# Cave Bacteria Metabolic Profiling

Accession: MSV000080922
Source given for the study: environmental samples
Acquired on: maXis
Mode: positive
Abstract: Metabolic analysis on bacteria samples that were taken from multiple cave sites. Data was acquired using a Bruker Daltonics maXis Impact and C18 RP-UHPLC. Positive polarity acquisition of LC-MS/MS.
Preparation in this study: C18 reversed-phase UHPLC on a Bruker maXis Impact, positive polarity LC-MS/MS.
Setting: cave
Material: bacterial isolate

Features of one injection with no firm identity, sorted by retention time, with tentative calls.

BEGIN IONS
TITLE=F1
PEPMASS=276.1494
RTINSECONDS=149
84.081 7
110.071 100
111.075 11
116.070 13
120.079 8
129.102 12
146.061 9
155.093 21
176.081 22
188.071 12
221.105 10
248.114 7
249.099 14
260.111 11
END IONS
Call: Small ions: 116.070 C5H10NO2+, 84.081 C5H10N+. Formula: undetermined. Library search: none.

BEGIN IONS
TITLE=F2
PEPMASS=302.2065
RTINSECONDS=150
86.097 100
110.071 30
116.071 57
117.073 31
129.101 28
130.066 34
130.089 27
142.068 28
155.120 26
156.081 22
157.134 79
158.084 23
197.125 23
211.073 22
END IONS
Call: Small ions: 116.071 C5H10NO2+, 86.097 C5H12N+. Possible markers: 86.097 (leucine or isoleucine immonium). Formula: undetermined. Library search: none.

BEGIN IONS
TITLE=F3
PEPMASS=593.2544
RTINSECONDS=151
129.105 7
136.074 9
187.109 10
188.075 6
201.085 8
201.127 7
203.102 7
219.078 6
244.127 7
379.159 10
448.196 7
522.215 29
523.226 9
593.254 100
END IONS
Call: Formula: undetermined. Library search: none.

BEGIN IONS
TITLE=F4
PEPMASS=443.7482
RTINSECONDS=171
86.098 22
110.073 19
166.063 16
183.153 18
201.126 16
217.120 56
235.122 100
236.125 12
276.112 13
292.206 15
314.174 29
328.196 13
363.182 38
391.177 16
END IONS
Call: Small ions: 86.098 C5H12N+. Possible markers: 86.098 (leucine or isoleucine immonium). Formula: undetermined. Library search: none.

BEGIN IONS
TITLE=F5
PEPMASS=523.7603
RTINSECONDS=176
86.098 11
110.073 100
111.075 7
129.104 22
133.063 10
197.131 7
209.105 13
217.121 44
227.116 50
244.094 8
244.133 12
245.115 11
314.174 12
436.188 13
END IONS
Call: Small ions: 129.104 C6H13N2O+, 86.098 C5H12N+. Formula: undetermined. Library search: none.

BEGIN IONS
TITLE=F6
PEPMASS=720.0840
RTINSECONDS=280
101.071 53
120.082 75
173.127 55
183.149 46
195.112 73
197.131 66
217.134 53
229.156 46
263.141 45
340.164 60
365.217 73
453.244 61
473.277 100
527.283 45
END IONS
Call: Small ions: 101.071 C4H9N2O+. Formula: undetermined. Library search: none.

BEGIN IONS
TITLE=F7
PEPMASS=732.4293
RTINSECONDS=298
120.082 16 C8H10N+
188.070 27
205.098 51 C11H13N2O2+
227.112 18
245.121 15
256.227 100
284.223 76
292.130 21
349.152 18
441.307 37
449.214 55
450.223 18
528.336 15
732.427 48 precursor
END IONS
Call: C36H58N7O9+; most likely C36H57N7O9 as [M+H]+. No structure assigned. Class: Polypeptides.

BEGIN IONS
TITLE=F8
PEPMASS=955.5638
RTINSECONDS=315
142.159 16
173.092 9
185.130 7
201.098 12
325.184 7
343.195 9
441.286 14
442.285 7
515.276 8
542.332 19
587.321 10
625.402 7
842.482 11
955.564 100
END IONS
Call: Small ions: 142.159 C9H20N+. Formula: undetermined. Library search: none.

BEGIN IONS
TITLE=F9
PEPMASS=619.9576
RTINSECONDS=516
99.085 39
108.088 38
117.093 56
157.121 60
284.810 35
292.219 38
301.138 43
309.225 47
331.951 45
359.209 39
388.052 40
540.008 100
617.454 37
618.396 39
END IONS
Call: Small ions: 117.093 C6H13O2+. Formula: undetermined. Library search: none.

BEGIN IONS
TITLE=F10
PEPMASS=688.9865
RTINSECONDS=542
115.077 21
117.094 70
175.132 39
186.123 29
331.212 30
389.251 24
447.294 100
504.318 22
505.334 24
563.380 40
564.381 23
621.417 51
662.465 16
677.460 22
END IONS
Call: Small ions: 115.077 C6H11O2+. Formula: undetermined. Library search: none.
